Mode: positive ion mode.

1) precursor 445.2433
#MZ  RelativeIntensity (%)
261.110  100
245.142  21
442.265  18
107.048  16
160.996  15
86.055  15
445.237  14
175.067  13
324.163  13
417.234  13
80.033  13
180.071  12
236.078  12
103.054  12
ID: By mass alone: 103.054 C8H7+. Elutes at 249 s.

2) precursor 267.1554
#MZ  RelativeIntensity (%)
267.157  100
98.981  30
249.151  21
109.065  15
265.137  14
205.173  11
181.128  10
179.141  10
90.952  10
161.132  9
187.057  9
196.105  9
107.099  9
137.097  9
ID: No confident match or formula. Elutes at 336 s.

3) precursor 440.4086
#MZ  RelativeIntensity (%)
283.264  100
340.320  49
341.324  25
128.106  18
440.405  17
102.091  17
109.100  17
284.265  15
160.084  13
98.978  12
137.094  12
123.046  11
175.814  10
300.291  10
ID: Tentative composition C27H54NO3+. This scan alone may not settle the call. Estimated probability 0.77. Elutes at 358 s.
Peak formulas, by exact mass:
  440.405: precursor
  340.320: C21H42NO2+
  300.291: C18H38NO2+
  283.264: C18H35O2+
  128.106: C7H14NO+
  102.091: C5H12NO+

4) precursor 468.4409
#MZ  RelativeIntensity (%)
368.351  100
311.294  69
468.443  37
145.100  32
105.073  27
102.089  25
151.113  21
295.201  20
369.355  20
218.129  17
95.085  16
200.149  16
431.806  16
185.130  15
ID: Tentative composition C29H58NO3+. Elutes at 384 s.

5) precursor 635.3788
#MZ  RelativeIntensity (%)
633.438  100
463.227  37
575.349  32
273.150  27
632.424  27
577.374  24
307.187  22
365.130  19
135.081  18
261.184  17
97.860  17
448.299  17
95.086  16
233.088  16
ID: By mass alone: 135.081 C9H11O+, 95.086 C7H11+. Elutes at 432 s.

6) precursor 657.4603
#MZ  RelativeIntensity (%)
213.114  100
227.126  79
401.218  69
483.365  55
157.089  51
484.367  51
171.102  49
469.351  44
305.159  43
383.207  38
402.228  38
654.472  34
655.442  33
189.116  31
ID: Tentative formulas, best first: C35H66N2O7P+ 0.12. By mass alone: 171.102 C9H15O3+. Elutes at 452 s.

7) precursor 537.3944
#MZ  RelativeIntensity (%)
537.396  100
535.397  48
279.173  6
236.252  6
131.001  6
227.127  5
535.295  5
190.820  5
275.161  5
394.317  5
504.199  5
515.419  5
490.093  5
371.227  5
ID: Tentative composition C35H53O4+. Elutes at 494 s.

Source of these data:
Species named by the depositors: Homo sapiens
Mass spectrometer: maXis
Study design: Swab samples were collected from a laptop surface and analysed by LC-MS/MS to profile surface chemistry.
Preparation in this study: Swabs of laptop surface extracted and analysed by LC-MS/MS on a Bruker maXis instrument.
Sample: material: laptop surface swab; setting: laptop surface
Dataset: laptop v3
